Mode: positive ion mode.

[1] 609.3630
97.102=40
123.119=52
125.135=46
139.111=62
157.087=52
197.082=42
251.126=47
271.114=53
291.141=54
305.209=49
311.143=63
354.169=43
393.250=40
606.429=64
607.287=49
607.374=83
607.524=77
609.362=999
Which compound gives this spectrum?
Best ion formula, uncertain: C31H54NaO10+. This scan alone may not settle the call. Retention time: 585 s.

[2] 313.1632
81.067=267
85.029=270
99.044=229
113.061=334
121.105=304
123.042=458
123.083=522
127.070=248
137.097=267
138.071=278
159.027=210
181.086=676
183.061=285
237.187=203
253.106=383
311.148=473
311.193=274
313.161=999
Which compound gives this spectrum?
Low-mass fragments fit 137.097 C9H13O+, 99.044 C5H7O2+, 85.029 C4H5O2+. Retention time: 587 s.

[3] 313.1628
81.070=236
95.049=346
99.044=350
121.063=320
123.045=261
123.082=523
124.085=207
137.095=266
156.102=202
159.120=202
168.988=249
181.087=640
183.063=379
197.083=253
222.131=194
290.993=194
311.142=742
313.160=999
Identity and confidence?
Low-mass fragments fit 81.070 C6H9+. Retention time: 588 s.

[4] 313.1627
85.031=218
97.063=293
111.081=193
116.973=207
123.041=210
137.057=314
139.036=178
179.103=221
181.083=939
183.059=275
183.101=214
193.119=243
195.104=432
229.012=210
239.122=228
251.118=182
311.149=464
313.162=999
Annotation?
Low-mass fragments fit 111.081 C7H11O+. Retention time: 589 s.

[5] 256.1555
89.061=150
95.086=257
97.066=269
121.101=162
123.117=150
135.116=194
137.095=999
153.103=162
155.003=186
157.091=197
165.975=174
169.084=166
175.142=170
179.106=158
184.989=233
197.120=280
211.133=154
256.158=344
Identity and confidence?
Best ion formula, uncertain: C13H22NO4+. Retention time: 589 s.

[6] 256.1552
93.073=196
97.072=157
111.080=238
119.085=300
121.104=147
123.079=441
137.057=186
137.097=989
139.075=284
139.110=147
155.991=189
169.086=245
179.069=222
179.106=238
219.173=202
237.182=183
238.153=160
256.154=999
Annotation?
Best ion formula, uncertain: C13H22NO4+. This scan alone may not settle the call. Retention time: 590 s.

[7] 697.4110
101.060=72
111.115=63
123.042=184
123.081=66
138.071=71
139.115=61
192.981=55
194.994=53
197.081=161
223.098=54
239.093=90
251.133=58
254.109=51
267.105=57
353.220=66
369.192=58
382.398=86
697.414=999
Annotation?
Not annotated. Retention time: 590 s.

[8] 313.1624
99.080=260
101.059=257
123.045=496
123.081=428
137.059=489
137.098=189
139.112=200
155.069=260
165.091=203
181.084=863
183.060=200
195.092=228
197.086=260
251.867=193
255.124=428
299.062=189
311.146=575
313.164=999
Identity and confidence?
Low-mass fragments fit 123.081 C8H11O+. Retention time: 591 s.

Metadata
Instrument: maXis
Method: maXis
Run type: blank
Data set: UCSF E lenta cultures of 30 isolates
